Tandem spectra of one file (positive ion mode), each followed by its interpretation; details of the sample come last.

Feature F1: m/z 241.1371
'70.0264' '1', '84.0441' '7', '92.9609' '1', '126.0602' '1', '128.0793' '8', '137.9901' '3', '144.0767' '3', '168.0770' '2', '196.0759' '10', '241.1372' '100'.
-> Small ions: 144.0767 C5H10N3O2+, 84.0441 C4H6NO+. Possible markers: 84.0441 (glutamate or glutamine fragment). Formula: undetermined. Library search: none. Elutes at 0.5 min.

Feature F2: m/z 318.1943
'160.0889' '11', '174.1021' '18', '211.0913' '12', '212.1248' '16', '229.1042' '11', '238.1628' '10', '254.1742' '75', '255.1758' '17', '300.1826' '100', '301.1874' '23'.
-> Neutral losses: H2O to 300.1826. Small ions: 174.1021 C10H12N3+. Formula: undetermined. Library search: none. Elutes at 3.2 min.

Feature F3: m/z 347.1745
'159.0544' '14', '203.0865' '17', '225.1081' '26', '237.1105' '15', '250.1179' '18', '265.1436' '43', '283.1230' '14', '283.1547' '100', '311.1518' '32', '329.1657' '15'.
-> Neutral losses: 2 H2O to 311.1518. Formula: undetermined. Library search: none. Elutes at 3.2 min.

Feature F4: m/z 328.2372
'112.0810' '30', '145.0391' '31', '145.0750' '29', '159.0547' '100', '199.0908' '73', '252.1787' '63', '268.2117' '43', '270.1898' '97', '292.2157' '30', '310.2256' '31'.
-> Neutral losses: H2O to 310.2256, 2 H2O to 292.2157. Formula: undetermined. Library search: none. Elutes at 3.3 min.

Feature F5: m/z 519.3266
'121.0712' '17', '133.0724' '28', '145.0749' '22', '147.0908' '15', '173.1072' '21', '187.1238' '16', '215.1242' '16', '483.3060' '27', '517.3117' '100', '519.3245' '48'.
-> Small ions: 173.1072 C11H13N2+. Formula: undetermined. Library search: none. Elutes at 3.5 min.

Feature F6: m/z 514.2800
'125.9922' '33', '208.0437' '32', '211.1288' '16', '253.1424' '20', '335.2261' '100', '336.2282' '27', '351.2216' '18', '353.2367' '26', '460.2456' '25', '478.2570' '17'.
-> Neutral losses: 2 H2O to 478.2570. Formula: undetermined. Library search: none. Elutes at 3.5 min.

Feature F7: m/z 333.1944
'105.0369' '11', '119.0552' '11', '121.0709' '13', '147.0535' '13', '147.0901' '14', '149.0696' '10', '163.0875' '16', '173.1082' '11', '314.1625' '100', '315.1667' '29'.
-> Formula: undetermined. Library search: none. Elutes at 3.6 min.

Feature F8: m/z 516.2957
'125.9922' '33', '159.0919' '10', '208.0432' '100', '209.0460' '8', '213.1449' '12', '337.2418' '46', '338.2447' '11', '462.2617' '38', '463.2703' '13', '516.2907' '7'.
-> Small ions: 159.0919 C10H11N2+. Formula: undetermined. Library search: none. Elutes at 3.7 min.

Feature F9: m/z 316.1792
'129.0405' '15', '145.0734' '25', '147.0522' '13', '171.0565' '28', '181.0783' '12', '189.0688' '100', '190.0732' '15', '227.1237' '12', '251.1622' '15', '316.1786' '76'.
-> Formula: undetermined. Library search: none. Elutes at 3.8 min.

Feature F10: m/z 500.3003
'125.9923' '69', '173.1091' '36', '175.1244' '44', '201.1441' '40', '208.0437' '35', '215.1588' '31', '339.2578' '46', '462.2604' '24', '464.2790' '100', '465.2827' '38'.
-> Neutral losses: 2 H2O to 464.2790. Formula: undetermined. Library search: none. Elutes at 3.9 min.

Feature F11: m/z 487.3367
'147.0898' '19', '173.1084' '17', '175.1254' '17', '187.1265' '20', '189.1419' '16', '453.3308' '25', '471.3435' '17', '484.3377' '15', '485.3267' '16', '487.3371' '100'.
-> Formula: undetermined. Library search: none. Elutes at 3.9 min.

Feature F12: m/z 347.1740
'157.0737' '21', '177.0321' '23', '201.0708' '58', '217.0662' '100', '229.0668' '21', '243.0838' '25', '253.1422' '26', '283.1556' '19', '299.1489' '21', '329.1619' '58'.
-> Neutral losses: H2O to 329.1619. Formula: undetermined. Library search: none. Elutes at 3.9 min.

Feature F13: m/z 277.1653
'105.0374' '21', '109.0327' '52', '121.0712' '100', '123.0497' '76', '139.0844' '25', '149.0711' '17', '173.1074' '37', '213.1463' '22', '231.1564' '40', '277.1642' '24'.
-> Small ions: 173.1074 C11H13N2+. Formula: undetermined. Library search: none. Elutes at 4.0 min.

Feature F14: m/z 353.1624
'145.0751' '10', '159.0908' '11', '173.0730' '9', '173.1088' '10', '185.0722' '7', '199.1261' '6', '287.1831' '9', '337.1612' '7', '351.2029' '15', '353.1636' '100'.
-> Formula: undetermined. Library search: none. Elutes at 4.0 min.

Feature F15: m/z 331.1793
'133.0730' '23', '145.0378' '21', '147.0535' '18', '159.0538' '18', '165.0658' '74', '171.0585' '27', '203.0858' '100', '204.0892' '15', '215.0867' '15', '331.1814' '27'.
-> Candidate ion formulas, none certain: C15H28N2O4P+ 0.24. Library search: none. Elutes at 4.0 min.

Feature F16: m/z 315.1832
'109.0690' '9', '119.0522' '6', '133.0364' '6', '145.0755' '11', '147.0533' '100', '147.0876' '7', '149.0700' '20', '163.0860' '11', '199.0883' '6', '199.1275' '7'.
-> Small ions: 145.0755 C9H9N2+. Formula: undetermined. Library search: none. Elutes at 4.2 min.

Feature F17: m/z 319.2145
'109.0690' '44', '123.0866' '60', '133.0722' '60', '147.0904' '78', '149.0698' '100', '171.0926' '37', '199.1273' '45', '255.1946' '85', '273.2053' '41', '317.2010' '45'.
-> Formula: undetermined. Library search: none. Elutes at 4.3 min.

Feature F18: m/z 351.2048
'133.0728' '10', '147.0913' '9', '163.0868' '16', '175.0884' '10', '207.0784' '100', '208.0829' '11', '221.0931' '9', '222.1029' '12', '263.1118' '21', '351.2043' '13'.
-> Small ions: 147.0913 C9H11N2+. Formula: undetermined. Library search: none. Elutes at 4.4 min.

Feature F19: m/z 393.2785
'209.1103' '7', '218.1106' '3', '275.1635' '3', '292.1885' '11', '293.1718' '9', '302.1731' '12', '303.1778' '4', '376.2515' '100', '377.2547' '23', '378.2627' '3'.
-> Neutral losses: NH3 to 376.2515. Candidate ion formulas, none certain: C19H41N2O4S+ 0.58. If C19H41N2O4S+: fragment formulas: 376.2515 C19H38NO4S+, 209.1103 C11H17N2S+. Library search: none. Elutes at 4.5 min.

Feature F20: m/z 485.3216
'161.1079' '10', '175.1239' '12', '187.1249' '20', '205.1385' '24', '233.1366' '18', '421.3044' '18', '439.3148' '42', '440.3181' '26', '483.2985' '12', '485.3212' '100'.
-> Neutral losses: CH2O2 to 439.3148, CH2O2 + H2O to 421.3044. Formula: undetermined. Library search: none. Elutes at 4.6 min.

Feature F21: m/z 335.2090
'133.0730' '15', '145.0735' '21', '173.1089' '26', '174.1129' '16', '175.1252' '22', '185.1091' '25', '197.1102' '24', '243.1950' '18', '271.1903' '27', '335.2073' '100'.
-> Small ions: 174.1129 C8H16NO3+. Formula: undetermined. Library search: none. Elutes at 4.6 min.

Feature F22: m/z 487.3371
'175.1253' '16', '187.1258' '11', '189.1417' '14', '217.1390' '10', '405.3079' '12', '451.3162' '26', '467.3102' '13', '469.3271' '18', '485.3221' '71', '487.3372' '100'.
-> Neutral losses: 2 H2O to 451.3162. Formula: undetermined. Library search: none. Elutes at 4.6 min.

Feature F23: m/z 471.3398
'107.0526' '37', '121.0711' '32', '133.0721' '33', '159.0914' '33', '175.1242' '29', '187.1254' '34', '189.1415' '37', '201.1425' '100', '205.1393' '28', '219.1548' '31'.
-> Small ions: 159.0914 C10H11N2+. Possible markers: 159.0914 (tryptophan immonium). Formula: undetermined. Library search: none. Elutes at 4.7 min.

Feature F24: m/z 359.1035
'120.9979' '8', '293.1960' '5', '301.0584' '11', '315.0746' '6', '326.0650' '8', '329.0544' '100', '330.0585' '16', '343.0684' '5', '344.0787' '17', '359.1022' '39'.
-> Likely iron adduct ion: FeC14H25NO6+. Elutes at 4.7 min.

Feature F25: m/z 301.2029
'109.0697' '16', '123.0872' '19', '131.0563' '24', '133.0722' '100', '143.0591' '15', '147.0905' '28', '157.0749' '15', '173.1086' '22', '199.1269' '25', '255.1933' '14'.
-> Formula: undetermined. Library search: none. Elutes at 4.7 min.

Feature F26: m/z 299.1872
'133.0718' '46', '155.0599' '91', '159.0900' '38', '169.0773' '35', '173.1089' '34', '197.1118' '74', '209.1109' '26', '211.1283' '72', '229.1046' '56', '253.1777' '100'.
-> Formula: undetermined. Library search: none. Elutes at 4.8 min.

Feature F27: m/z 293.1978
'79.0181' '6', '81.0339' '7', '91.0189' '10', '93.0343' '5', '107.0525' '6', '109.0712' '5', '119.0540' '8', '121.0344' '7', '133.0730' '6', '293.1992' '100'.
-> Small ions: 81.0339 C5H5O+, 79.0181 C5H3O+. Formula: undetermined. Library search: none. Elutes at 4.9 min.

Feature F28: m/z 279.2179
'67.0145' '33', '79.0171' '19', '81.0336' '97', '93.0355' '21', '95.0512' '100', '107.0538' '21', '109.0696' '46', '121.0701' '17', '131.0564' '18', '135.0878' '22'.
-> Formula: undetermined. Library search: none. Elutes at 5.1 min.

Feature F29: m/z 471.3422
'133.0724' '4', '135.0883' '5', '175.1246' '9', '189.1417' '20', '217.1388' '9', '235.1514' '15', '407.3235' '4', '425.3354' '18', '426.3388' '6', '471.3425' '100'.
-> Neutral losses: CH2O2 to 425.3354. Formula: undetermined. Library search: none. Elutes at 5.1 min.

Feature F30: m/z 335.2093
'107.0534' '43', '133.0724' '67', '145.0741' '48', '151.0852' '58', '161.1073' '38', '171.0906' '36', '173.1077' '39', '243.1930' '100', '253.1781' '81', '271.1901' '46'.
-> Small ions: 173.1077 C11H13N2+, 161.1073 C10H13N2+. Formula: undetermined. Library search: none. Elutes at 5.1 min.

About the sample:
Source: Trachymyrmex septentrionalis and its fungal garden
Mass spectrometer: impact HD
Study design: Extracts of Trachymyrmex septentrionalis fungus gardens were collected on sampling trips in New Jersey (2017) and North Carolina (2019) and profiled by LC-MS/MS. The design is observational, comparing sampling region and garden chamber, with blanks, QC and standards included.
Material: fungus garden
Extract: dichloromethane:methanol 2:1
Latitude and longitude as deposited: 34.59 N, 78.45 W
Project: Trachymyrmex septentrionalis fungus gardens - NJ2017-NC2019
